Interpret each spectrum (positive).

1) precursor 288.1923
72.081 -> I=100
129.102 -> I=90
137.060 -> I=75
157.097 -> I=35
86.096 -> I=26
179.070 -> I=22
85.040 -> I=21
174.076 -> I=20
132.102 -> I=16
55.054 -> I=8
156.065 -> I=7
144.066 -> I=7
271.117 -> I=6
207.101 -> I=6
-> Ion formula probably C13H26N3O4+. This scan alone may not settle the call. Estimated probability 0.62. Observed at 3.9 min.
Ranked candidates for C13H25N3O4 [M+H]+: Val-Gly-Ile, CCC(C)C(NC(=O)CNC(=O)C(N)C(C)C)C(=O)O (19%); Val-Gly-Leu, CC(C)CC(NC(=O)CNC(=O)C(N)C(C)C)C(=O)O (5%); none of these (76%)

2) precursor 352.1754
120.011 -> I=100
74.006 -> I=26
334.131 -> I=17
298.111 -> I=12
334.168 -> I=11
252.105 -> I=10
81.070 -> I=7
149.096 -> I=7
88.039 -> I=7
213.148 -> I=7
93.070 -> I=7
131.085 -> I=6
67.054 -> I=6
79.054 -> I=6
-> Ion formula probably C18H26NO6+. This scan alone may not settle the call. Some main peaks are unassigned, so the spectrum may be mixed. Observed at 3.9 min.

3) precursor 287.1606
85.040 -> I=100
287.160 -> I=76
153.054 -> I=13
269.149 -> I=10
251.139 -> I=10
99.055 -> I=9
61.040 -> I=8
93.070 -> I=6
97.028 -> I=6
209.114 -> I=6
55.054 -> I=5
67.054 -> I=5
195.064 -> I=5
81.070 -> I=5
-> Ion formula probably C13H23N2O5+. This scan alone may not settle the call. Estimated probability 0.69. Observed at 3.9 min.

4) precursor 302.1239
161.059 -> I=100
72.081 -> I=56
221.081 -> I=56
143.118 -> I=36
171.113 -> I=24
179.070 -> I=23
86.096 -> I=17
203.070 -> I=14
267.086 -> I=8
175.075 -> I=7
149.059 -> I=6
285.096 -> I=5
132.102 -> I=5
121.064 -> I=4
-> Ion formula probably C13H20NO7+. Estimated probability 0.55. Observed at 3.9 min.

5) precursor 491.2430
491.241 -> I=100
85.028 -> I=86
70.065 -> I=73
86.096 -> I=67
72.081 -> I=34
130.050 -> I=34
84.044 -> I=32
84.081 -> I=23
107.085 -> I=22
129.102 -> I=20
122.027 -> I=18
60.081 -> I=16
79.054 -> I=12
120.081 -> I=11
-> Small ions: 86.096 C5H12N+, 85.028 C4H5O2+, 70.065 C4H8N+. Commonly read as 86.096 (leucine or isoleucine immonium), 85.028 (the acylcarnitine marker), 70.065 (proline immonium), though other structures fit. No formula scored well. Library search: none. Observed at 3.9 min.

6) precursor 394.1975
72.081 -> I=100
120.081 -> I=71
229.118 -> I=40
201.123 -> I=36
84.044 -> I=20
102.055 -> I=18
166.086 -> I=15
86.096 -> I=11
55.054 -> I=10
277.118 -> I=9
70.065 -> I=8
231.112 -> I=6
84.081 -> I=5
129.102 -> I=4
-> [M+H]+ of C19H27N3O6; probably Val-Glu-Phe, CC(C)C(N)C(=O)NC(CCC(=O)O)C(=O)NC(Cc1ccccc1)C(=O)O or a near isomer. Estimated probability 0.71. Observed at 3.9 min.
Ranked candidates for C19H27N3O6 [M+H]+: Val-Glu-Phe, CC(C)C(N)C(=O)NC(CCC(=O)O)C(=O)NC(Cc1ccccc1)C(=O)O (71%); none of these (29%)

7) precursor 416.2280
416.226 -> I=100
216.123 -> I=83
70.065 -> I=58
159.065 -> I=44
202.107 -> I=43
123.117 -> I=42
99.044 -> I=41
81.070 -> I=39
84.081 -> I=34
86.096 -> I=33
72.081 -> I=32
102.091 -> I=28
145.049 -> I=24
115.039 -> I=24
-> Ion formula probably C20H34NO8+. Estimated probability 0.68. Observed at 3.9 min.

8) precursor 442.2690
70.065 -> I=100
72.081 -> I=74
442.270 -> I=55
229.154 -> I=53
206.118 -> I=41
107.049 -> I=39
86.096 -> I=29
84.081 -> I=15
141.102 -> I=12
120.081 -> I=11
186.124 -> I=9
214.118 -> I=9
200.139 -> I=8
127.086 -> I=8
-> Small ions: 107.049 C7H7O+, 72.081 C4H10N+, 70.065 C4H8N+. Commonly read as 70.065 (proline immonium), though other structures fit. Tentative formulas, best first: C25H36N3O4+, score 0.12. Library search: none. Observed at 3.9 min.

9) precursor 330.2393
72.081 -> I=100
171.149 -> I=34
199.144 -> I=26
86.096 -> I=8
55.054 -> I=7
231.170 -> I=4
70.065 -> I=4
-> Ion C16H32N3O4+, likely [M+H]+ of C16H31N3O4; structure open. Estimated probability 0.99. Observed at 4.0 min.
Ranked candidates for C16H31N3O4 [M+H]+: Val-Val-Leu, CC(C)CC(NC(=O)C(NC(=O)C(N)C(C)C)C(C)C)C(=O)O (29%); Val-Val-Ile, CCC(C)C(NC(=O)C(NC(=O)C(N)C(C)C)C(C)C)C(=O)O (18%); none of these (53%)

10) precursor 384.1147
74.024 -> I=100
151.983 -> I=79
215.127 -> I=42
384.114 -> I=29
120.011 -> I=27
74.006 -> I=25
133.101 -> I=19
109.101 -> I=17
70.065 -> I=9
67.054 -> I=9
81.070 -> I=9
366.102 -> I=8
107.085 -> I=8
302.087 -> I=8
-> Small ions: 133.101 C10H13+, 109.101 C8H13+, 74.024 C2H4NO2+. Tentative formulas, best first: C14H26NO7S2+, score 0.31. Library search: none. Observed at 4.0 min.

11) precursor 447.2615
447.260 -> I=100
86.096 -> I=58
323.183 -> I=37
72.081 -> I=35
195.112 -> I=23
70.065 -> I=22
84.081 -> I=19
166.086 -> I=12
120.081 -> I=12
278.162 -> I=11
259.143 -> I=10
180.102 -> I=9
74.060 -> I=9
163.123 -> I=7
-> Small ions: 86.096 C5H12N+, 72.081 C4H10N+, 70.065 C4H8N+. Commonly read as 86.096 (leucine or isoleucine immonium), 70.065 (proline immonium), though other structures fit. No formula scored well. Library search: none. Observed at 4.0 min.

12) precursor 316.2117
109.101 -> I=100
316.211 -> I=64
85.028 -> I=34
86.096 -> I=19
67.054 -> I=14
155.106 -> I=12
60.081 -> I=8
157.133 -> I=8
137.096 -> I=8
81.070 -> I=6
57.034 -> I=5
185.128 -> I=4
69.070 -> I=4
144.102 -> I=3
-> A weak lead: CAR 9:1;O, C16H29NO5, [M+H]+. Estimated probability 0.56. Observed at 4.0 min.

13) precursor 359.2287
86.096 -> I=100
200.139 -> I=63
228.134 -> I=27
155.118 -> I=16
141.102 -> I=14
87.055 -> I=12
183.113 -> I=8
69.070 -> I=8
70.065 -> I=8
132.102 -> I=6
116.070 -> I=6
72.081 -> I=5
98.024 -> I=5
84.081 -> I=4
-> [M+H]+ of C16H30N4O5; a weak lead is Asn-Leu-Ile, CCC(C)C(NC(=O)C(CC(C)C)NC(=O)C(N)CC(N)=O)C(=O)O or something close to it. Class: Polypeptides. Estimated probability 0.51. Observed at 4.0 min.
Ranked candidates for C16H30N4O5 [M+H]+: Asn-Ile-Ile, CCC(C)C(NC(=O)C(NC(=O)C(N)CC(N)=O)C(C)CC)C(=O)O (10%); Asn-Ile-Leu, CCC(C)C(NC(=O)C(N)CC(N)=O)C(=O)NC(CC(C)C)C(=O)O (4%); Asn-Leu-Ile, CCC(C)C(NC(=O)C(CC(C)C)NC(=O)C(N)CC(N)=O)C(=O)O (4%); none of these (82%)

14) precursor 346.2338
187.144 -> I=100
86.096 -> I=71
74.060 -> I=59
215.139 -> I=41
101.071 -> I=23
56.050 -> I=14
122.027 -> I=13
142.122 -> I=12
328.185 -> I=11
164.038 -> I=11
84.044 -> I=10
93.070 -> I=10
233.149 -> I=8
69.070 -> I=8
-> [M+H]+ of C16H31N3O5; a weak lead is Thr-Leu-Ile, CCC(C)C(NC(=O)C(CC(C)C)NC(=O)C(N)C(C)O)C(=O)O or something close to it. Class: Polypeptides. Estimated probability 0.52. Observed at 4.0 min.
Ranked candidates for C16H31N3O5 [M+H]+: Thr-Ile-Ile, CCC(C)C(NC(=O)C(NC(=O)C(N)C(C)O)C(C)CC)C(=O)O (13%); Thr-Ile-Leu, CCC(C)C(NC(=O)C(N)C(C)O)C(=O)NC(CC(C)C)C(=O)O (7%); Thr-Leu-Ile, CCC(C)C(NC(=O)C(CC(C)C)NC(=O)C(N)C(C)O)C(=O)O (5%); none of these (75%)

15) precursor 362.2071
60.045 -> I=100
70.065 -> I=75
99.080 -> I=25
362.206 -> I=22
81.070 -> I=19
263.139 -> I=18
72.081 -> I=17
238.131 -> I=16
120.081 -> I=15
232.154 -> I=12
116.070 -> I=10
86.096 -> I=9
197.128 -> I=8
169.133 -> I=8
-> [M+H]+ of C19H27N3O4; a weak lead is Val-Phe-Pro, CC(C)C(N)C(=O)NC(Cc1ccccc1)C(=O)N1CCCC1C(=O)O or something close to it. Estimated probability 0.55. Observed at 4.1 min.
Ranked candidates for C19H27N3O4 [M+H]+: Val-Phe-Pro, CC(C)C(N)C(=O)NC(Cc1ccccc1)C(=O)N1CCCC1C(=O)O (55%); Val-Pro-Phe, CC(C)C(N)C(=O)N1CCCC1C(=O)NC(Cc1ccccc1)C(=O)O (4%); none of these (41%)

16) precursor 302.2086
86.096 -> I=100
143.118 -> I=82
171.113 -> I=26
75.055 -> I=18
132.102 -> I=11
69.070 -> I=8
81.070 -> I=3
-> [M+H]+ of C14H27N3O4; a weak lead is Gly-Leu-Ile, CCC(C)C(NC(=O)C(CC(C)C)NC(=O)CN)C(=O)O or something close to it. Estimated probability 0.50. Observed at 4.1 min.
Ranked candidates for C14H27N3O4 [M+H]+: Gly-Ile-Ile, CCC(C)C(NC(=O)C(NC(=O)CN)C(C)CC)C(=O)O (17%); Gly-Leu-Ile, CCC(C)C(NC(=O)C(CC(C)C)NC(=O)CN)C(=O)O (5%); Gly-Ile-Leu, CCC(C)C(NC(=O)CN)C(=O)NC(CC(C)C)C(=O)O (4%); none of these (74%)

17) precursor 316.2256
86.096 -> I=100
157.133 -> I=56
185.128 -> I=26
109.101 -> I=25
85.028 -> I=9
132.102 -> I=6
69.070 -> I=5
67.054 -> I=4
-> Small ions: 109.101 C8H13+, 86.096 C5H12N+, 85.028 C4H5O2+. Commonly read as 86.096 (leucine or isoleucine immonium), though other structures fit. No formula scored well. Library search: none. Observed at 4.1 min.

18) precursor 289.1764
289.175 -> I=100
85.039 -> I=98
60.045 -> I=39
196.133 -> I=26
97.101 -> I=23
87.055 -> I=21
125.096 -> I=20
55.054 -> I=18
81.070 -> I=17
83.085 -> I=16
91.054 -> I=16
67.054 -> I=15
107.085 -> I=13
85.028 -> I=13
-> Small ions: 97.101 C7H13+, 85.039 C3H5N2O+, 60.045 C2H6NO+. Tentative formulas, best first: C13H25N2O5+, score 0.45. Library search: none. Observed at 4.1 min.

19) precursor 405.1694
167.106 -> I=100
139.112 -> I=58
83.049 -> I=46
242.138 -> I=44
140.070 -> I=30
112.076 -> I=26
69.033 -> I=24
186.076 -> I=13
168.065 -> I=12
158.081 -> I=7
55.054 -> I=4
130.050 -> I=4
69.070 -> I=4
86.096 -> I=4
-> Small ions: 140.070 C7H10NO2+, 139.112 C9H15O+, 83.049 C5H7O+. Tentative formulas, best first: C17H29N2O7S+, score 0.58. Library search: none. Observed at 4.1 min.

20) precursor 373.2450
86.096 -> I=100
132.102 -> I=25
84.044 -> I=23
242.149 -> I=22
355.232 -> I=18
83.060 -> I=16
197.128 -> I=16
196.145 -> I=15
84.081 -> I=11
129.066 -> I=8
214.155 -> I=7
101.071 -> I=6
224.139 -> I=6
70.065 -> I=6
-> [M+H]+ of C17H32N4O5; a weak lead is Gln-Leu-Ile, CCC(C)C(NC(=O)C(CC(C)C)NC(=O)C(N)CCC(N)=O)C(=O)O or something close to it. Estimated probability 0.52. Observed at 4.1 min.
Ranked candidates for C17H32N4O5 [M+H]+: Gln-Ile-Leu, CCC(C)C(NC(=O)C(N)CCC(N)=O)C(=O)NC(CC(C)C)C(=O)O (8%); Gln-Leu-Ile, CCC(C)C(NC(=O)C(CC(C)C)NC(=O)C(N)CCC(N)=O)C(=O)O (5%); Gln-Leu-Leu, CC(C)CC(NC(=O)C(CC(C)C)NC(=O)C(N)CCC(N)=O)C(=O)O (5%); none of these (82%)

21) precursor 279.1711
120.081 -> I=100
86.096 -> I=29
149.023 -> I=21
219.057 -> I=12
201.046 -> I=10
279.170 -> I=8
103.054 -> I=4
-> [M+H]+ of C15H22N2O3; a weak lead is H-Ile-Phe, CCC(C)C(N)C(=O)NC(Cc1ccccc1)C(=O)O or something close to it. Class: Carboxylic acids and derivatives. Estimated probability 0.62. Observed at 4.1 min.
Ranked candidates for C15H22N2O3 [M+H]+: H-Leu-Phe-OH, CC(C)CC(N)C(=O)NC(Cc1ccccc1)C(=O)O (12%); H-Phe-Leu-OH, CC(C)CC(NC(=O)C(N)Cc1ccccc1)C(=O)O (6%); H-Ile-Phe, CCC(C)C(N)C(=O)NC(Cc1ccccc1)C(=O)O (5%); Phenylalanylisoleucine, CCC(C)C(NC(=O)C(N)Cc1ccccc1)C(=O)O (3%); none of these (74%)

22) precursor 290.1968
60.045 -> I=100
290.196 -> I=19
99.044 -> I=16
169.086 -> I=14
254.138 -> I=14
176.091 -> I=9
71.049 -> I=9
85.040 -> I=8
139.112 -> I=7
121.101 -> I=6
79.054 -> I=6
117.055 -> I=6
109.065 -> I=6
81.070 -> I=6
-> Ion formula probably C14H28NO5+. Estimated probability 0.55. Observed at 4.1 min.

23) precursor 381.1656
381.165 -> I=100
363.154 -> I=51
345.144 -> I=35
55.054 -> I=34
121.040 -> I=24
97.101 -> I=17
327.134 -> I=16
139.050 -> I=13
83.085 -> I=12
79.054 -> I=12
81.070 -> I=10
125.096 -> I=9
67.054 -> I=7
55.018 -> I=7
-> Precursor loses H2O to 363.154, 2 H2O to 345.144, 3 H2O to 327.134. Ion formula probably C18H25N2O7+. This scan alone may not settle the call. Estimated probability 0.78. Observed at 4.1 min.

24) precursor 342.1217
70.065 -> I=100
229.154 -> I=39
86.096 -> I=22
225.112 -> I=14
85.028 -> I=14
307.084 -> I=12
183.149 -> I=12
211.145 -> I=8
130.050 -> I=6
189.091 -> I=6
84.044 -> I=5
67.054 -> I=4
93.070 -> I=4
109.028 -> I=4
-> Precursor loses H2O + NH3 to 307.084. Ion formula probably C12H24NO8S+. Estimated probability 0.53. Observed at 4.1 min.

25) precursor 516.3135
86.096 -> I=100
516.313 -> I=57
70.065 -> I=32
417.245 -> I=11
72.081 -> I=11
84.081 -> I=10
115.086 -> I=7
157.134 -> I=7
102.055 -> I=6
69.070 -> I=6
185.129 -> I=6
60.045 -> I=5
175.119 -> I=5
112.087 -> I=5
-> Ion C22H42N7O7+, likely [M+H]+ of C22H41N7O7; structure open. This scan alone may not settle the call. Estimated probability 0.79. Observed at 4.1 min.

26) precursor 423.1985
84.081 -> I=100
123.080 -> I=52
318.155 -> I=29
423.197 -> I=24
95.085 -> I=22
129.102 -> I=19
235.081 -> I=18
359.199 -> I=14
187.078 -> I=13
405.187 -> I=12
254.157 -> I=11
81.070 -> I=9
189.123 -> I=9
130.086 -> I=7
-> Precursor loses H2O to 405.187. Ion C18H35N2O5S2+, likely [M+H]+ of C18H34N2O5S2; structure open. Estimated probability 0.81. Observed at 4.1 min.

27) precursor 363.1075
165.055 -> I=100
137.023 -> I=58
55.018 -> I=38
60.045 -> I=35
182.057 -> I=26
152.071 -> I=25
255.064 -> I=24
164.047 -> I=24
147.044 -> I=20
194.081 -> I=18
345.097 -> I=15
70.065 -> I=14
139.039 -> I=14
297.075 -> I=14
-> Precursor loses H2O to 345.097. Small ions: 152.071 C8H10NO2+, 60.045 C2H6NO+, 55.018 C3H3O+. No formula scored well. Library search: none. Observed at 4.1 min.

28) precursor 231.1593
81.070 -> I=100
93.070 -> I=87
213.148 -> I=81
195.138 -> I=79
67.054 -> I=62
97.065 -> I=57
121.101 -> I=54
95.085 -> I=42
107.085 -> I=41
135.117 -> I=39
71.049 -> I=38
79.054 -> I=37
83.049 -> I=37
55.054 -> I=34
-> Precursor loses H2O to 213.148, 2 H2O to 195.138. Ion C12H23O4+, likely [M+H]+ of C12H22O4; structure open. Estimated probability 0.85. Observed at 4.1 min.
Ranked candidates for C12H22O4 [M+H]+: Dodecanedioic acid, O=C(O)CCCCCCCCCCC(=O)O (26%); none of these (74%)

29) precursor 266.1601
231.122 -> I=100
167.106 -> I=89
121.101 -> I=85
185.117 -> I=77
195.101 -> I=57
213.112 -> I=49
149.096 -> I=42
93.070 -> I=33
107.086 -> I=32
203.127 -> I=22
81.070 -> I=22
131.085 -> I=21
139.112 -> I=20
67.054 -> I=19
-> Precursor loses H2O + NH3 to 231.122. [M+NH4]+ of C11H20O6; a weak lead is 2,3-dihydroxyundecanedioic acid, O=C(O)CCCCCCCC(O)C(O)C(=O)O or something close to it. Estimated probability 0.51. Observed at 4.2 min.
Ranked candidates for C11H20O6 [M+NH4]+: 2,3-dihydroxyundecanedioic acid, O=C(O)CCCCCCCC(O)C(O)C(=O)O (24%); none of these (76%)

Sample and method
Source: Mus musculus
Mass spectrometer: Q Exactive
Study: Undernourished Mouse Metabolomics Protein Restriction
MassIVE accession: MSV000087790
